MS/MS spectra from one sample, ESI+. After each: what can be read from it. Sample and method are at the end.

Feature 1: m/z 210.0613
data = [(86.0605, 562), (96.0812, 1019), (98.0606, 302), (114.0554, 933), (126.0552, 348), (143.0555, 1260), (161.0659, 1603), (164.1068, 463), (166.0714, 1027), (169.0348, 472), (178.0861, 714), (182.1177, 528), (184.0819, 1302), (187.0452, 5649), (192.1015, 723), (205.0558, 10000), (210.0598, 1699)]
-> Neutral losses: CO2 to 166.0714. No confident formula. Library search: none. RT = 1.8 min

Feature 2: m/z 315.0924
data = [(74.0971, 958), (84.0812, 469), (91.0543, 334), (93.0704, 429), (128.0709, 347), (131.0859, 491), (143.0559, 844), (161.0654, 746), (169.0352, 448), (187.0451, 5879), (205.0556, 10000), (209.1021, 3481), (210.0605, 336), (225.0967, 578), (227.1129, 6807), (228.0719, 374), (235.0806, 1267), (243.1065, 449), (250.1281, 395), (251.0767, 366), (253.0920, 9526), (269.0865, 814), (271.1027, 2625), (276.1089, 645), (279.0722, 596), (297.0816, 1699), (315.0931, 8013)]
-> Neutral losses: H2O to 297.0816, CO2 to 271.1027. Low-mass fragments fit 74.0971 C4H12N+. No confident formula. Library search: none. RT = 1.8 min

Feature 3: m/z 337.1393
data = [(74.0971, 804, "C4H12N+"), (79.0548, 762, "C6H7+"), (119.0861, 877, "C9H11+"), (136.0758, 748, "C8H10NO+"), (143.0861, 798, "C11H11+"), (145.1004, 777), (157.1011, 797, "C12H13+"), (159.0807, 1094, "C11H11O+"), (161.0599, 741, "C10H9O2+"), (161.0960, 870, "C11H13O+"), (163.0749, 791, "C10H11O2+"), (164.0703, 822, "C9H10NO2+"), (171.0806, 881, "C12H11O+"), (173.0968, 878, "C12H13O+"), (175.0763, 1221, "C11H11O2+"), (183.0810, 747, "C13H11O+"), (185.0966, 869, "C13H13O+"), (187.0743, 900), (189.0911, 981, "C12H13O2+"), (201.0913, 1078, "C13H13O2+"), (203.0702, 741, "C12H11O3+"), (217.0867, 1025, "C13H13O3+"), (227.0720, 758), (227.1070, 1069, "C15H15O2+"), (231.0633, 790), (245.0831, 1027), (263.1015, 1233), (273.0800, 933), (277.1174, 1523), (291.0924, 2245), (291.1330, 1342), (301.1167, 1493), (319.0894, 2189), (319.1291, 3940, "C16H19N2O5+ loss of H2O"), (319.1657, 927), (337.1396, 10000, "precursor")]
-> Likely formula C16H20N2O6 ([M+H]+, ion C16H21N2O6+). A better scan would help confirm this. Confidence 0.75. RT = 1.8 min

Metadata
Source given for the study: environmental samples
Mass spectrometer: Q Exactive HF
Preparation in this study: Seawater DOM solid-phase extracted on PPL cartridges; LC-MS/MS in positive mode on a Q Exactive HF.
This injection: material: seawater dissolved organic matter; extract: PPL solid-phase extraction; method: LC-MS/MS positive mode, Q Exactive HF; setting: incubation experiment E1
Project: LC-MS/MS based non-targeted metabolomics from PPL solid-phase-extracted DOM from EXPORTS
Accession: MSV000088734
